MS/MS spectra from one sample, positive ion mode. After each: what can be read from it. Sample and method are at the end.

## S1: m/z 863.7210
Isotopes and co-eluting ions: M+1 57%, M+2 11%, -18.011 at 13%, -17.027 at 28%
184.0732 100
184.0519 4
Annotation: Best ion formula, uncertain: C48H100N2O8P+. (p = 0.65). tR 17.4 min. CE 30.
Fragment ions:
- m/z 184.0732 C5H15NO4P+

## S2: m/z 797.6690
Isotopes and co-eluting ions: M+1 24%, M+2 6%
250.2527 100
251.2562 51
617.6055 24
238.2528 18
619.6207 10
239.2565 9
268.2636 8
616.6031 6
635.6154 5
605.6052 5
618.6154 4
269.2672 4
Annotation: Lipid HexCer 41:2;O2 (C47H89NO8, [M+H]+); chains and positions are not fixed. What was isolated is the M+1 isotope of that ion. (p = 0.92). tR 17.4 min. CE 30.

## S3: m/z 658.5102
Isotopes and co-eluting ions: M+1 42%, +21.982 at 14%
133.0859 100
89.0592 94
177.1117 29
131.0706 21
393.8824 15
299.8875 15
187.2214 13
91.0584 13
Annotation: Likely formula C33H68O11 ([M+NH4]+, ion C33H72NO11+). (p = 0.75). tR 17.4 min. CE 30.
Candidates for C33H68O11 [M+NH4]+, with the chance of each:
- C13-Alcohol-10-ethoxylate, CCCCCCCCCCCCCOCCOCCOCCOCCOCCOCCOCCOCCOCCOCCO 22%
- CCCCCCCCCCCC(C)OCCOCCOCCOCCOCCOCCOCCOCCOCCOCCO 20%
- CC(C)CCCCCCCCCCOCCOCCOCCOCCOCCOCCOCCOCCOCCOCCO 5%
- not listed 53%
Fragment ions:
- m/z 177.1117 C8H17O4+
- m/z 133.0859 C6H13O3+
- m/z 131.0706 C6H11O3+
- m/z 89.0592 C4H9O2+

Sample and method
Sample origin: Caenorhabditis elegans
MS platform: Thermo Orbitrap ID-X Tribrid
Study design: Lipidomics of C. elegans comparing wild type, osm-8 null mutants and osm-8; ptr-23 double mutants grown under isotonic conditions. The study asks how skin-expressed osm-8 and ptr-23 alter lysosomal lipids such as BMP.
Time: day 1 adult
Material: whole worms (day 1 adults)
Medium: NGM plates with OP50, 51 mM NaCl
Genotype: osm-8(dr170) mutant
Method: positive mode lipidomics, C18
Dataset: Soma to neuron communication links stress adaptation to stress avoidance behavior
